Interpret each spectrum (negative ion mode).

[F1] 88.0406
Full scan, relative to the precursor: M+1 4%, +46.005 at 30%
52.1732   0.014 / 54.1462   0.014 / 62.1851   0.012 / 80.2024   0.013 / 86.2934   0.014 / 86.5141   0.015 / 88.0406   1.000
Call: Tentative composition C3H6NO2-. Possibly formed in the source. RT = 150 s Collision energy 40.

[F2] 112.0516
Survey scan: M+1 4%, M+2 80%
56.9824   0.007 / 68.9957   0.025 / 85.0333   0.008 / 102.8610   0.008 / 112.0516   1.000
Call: Tentative composition C4H6N3O-. RT = 150 s Collision energy 40.

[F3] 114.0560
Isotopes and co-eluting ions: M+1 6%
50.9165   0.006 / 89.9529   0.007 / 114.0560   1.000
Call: Tentative composition C5H8NO2-. This scan alone may not settle the call. RT = 150 s Collision energy 40.

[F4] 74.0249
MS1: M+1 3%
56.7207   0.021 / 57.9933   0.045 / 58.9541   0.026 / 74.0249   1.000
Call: Tentative composition C2H4NO2-. RT = 152 s Collision energy 40.

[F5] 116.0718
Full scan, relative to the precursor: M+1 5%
59.0137   1.000 C2H3O2- (loss of C3H7N)
Call: The ion is C5H10NO2-. RT = 154 s Collision energy 40.

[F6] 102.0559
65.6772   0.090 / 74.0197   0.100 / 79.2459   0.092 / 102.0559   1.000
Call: The ion is C4H8NO2-. This scan alone may not settle the call. The spectrum may be mixed. RT = 156 s Collision energy 40.

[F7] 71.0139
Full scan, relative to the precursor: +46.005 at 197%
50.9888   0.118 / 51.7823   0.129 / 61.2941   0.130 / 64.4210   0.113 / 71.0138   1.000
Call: The ion is C3H3O2-. Possibly formed in the source. RT = 156 s Collision energy 40.

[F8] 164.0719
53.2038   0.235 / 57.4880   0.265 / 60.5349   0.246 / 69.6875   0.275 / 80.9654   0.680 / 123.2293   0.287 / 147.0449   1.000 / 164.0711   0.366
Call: Ion C9H10NO2-, likely [M-H]- of C9H11NO2; structure open. Much of the strong signal is not assigned to this ion. RT = 156 s Collision energy 40.

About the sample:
Source: Homo sapiens
Instrument: Thermo Q Exactive Plus Orbitrap
Study design: Metabolomics of myeloid cells isolated from glioblastoma patients, comparing tumor-infiltrating cells with peripheral blood cells. The study examines the creatine pathway in tumor-associated myeloid cells.
Clinical group: glioblastoma
Material: tumor-infiltrating myeloid cells
Sample metadata: chromatography: HILIC; Water''s Xbridge amide (100 x 3mm, 3.5 um); treatment: Tumor
Dataset: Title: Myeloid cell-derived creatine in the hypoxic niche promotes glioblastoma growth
